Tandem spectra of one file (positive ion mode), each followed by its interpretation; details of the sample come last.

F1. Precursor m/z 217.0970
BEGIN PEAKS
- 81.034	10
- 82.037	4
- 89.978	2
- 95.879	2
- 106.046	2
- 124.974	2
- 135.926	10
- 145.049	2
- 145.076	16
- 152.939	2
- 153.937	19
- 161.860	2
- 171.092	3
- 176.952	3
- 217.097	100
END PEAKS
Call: Losses from the precursor: CH2O2 to 171.092. Low-mass fragments fit 171.092 C11H11N2+, 145.076 C9H9N2+, 81.034 C5H5O+. It comes off at 3.2 min.

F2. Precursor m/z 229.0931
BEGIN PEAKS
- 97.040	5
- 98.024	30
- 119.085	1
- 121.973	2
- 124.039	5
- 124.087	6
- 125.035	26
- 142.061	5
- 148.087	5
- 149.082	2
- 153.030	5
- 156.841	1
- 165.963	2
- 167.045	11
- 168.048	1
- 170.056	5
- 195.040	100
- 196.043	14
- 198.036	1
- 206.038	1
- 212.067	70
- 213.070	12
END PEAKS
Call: Losses from the precursor: NH3 to 212.067. C8H13N4O4+; most likely C8H12N4O4 as [M+H]+. No structure assigned. It comes off at 3.3 min.
Possible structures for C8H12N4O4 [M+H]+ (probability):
  NC(=O)CC1NC(=O)C(CC(N)=O)NC1=O, p=0.33
  2-amino-N-(2,5-dioxopyrrolidin-3-yl)butanediamide, NC(=O)CC(N)C(=O)NC1CC(=O)NC1=O, p=0.05
  other, p=0.62

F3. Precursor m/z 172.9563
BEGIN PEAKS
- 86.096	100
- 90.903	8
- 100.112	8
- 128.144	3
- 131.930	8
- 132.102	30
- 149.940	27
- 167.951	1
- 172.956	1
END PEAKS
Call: Reads as inorganic or metal-containing ion. It comes off at 3.3 min.

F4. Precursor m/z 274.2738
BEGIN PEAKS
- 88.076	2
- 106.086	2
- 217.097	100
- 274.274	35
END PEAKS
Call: Best ion formula, uncertain: C16H36NO2+. Some main peaks are unassigned, so the spectrum may be mixed. It comes off at 3.3 min.

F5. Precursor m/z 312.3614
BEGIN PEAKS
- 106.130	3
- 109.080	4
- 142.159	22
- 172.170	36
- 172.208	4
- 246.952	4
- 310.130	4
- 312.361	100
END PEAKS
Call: Best ion formula, uncertain: C21H46N+. This scan alone may not settle the call. It comes off at 3.3 min.

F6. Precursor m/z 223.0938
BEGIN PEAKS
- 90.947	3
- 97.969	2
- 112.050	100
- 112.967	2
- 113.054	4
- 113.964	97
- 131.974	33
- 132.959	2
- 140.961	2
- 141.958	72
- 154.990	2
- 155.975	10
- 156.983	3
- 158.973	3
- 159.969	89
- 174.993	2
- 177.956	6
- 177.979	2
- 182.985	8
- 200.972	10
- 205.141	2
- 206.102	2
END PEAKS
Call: Ion formula C8H11N6O2+; adduct and structure open. Some main peaks are unassigned, so the spectrum may be mixed. It comes off at 3.4 min.

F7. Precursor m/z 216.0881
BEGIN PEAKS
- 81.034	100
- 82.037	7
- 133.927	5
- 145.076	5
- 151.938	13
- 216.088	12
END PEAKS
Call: Assigned ions: 145.076 C9H9N2+, 81.034 C5H5O+. [M+H]+ of C10H9N5O; probably kinetin, c1coc(CNc2[nH]cnc3ncnc2-3)c1 or a near isomer. Class: Imidazopyrimidines. It comes off at 3.4 min.
Possible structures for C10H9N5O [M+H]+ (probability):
  kinetin, c1coc(CNc2[nH]cnc3ncnc2-3)c1, p=0.38
  N-(furan-2-ylmethyl)-1H-pyrazolo[5,4-d]pyrimidin-4-amine, c1coc(CN=c2ncnc3[nH][nH]cc2-3)c1, p=0.04
  3-(furan-2-ylmethyl)-7H-purin-6-imine, N=c1ncn(Cc2ccco2)c2nc[nH]c12, p=0.04
  other, p=0.54

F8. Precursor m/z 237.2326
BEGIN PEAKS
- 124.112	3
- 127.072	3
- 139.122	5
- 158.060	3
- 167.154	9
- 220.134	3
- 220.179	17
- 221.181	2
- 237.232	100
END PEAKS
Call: Low-mass fragments fit 167.154 C10H19N2+, 139.122 C8H15N2+, 124.112 C8H14N+. It comes off at 3.4 min.

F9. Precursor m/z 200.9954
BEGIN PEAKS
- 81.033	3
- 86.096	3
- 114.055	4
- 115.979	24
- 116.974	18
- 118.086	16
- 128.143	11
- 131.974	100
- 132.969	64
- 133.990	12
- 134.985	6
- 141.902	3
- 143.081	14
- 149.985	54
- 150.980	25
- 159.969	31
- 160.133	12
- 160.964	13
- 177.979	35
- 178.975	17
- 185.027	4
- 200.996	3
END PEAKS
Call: Reads as inorganic or metal-containing ion. It comes off at 3.4 min.

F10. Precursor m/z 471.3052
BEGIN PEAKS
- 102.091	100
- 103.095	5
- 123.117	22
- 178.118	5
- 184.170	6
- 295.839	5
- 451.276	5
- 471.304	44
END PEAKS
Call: C24H43N2O7+; most likely C24H42N2O7 as [M+H]+. No structure assigned. It comes off at 3.4 min.

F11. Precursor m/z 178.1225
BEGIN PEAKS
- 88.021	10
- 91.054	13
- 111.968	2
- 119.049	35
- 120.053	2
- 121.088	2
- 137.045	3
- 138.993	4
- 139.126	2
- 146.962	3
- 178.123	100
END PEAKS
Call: Losses from the precursor: C3H9N to 119.049. Ion formula C11H16NO+; adduct and structure open. This scan alone may not settle the call. It comes off at 3.4 min.
Possible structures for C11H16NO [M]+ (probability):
  [(E)-2-(4-hydroxyphenyl)ethenyl]-trimethylazanium, C[N+](C)(C)C=Cc1ccc(O)cc1, p=0.11
  trimethyl(phenacyl)azanium, C[N+](C)(C)CC(=O)c1ccccc1, p=0.09
  trimethyl-(4-methylbenzoyl)azanium, Cc1ccc(C(=O)[N+](C)(C)C)cc1, p=0.05
  (2-formylphenyl)methyl-trimethylazanium, C[N+](C)(C)Cc1ccccc1C=O, p=0.05
  other, p=0.70

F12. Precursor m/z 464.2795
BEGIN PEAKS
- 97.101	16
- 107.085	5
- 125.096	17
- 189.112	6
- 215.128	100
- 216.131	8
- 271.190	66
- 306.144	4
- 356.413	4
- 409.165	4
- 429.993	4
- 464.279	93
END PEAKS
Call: Candidate ion formulas, none certain: C29H38NO4+ 0.87. Top candidate: [M+H]+ of C29H37NO4. Under C29H38NO4+: fragments: 271.190 C15H27O4+, 215.128 C11H19O4+, 189.112 C9H17O4+, 125.096 C8H13O+, 107.085 C8H11+, 97.101 C7H13+. It comes off at 3.5 min.

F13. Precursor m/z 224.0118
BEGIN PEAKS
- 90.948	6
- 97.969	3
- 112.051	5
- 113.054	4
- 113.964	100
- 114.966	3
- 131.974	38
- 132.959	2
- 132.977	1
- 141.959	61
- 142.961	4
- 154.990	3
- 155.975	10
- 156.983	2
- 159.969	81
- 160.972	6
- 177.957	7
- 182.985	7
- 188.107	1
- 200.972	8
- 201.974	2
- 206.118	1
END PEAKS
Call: Reads as inorganic or metal-containing ion. It comes off at 3.5 min.

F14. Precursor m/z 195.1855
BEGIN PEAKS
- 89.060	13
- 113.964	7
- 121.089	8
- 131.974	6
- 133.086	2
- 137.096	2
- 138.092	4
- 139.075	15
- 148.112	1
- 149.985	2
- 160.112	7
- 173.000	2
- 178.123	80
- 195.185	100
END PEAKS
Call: Unassigned. It comes off at 3.5 min.

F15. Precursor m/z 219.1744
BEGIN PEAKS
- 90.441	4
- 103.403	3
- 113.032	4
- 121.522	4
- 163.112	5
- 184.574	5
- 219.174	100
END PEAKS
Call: Losses from the precursor: C4H8 to 163.112. Ion formula C15H23O+; adduct and structure open. This scan alone may not settle the call. It comes off at 3.5 min.

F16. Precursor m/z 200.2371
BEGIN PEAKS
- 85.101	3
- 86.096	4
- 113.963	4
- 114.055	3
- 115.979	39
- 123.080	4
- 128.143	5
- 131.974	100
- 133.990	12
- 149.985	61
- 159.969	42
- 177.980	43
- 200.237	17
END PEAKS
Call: Best ion formula, uncertain: C13H30N+. This spectrum alone may not be enough to confirm it. Some main peaks are unassigned, so the spectrum may be mixed. It comes off at 3.5 min.

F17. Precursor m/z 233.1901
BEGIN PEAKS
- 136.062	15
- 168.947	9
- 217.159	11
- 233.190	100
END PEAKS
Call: Best ion formula, uncertain: C16H25O+. This scan alone may not settle the call. It comes off at 3.5 min.

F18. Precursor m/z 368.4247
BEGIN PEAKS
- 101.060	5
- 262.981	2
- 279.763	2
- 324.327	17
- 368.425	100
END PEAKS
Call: Best ion formula, uncertain: C25H54N+. It comes off at 3.5 min.

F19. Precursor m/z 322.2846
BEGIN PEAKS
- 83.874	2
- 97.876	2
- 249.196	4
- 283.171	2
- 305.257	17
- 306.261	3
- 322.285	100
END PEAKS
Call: Ion formula C19H36N3O+; adduct and structure open. This scan alone may not settle the call. It comes off at 3.6 min.

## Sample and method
Species: Homo sapiens
Acquired on: Q Exactive
Sample: extract: methanol, then water/methanol 4:1; clinical group: cystic fibrosis; method: HILIC positive DDA Q Exactive; treatment: tobramycin; material: sputum
Dataset: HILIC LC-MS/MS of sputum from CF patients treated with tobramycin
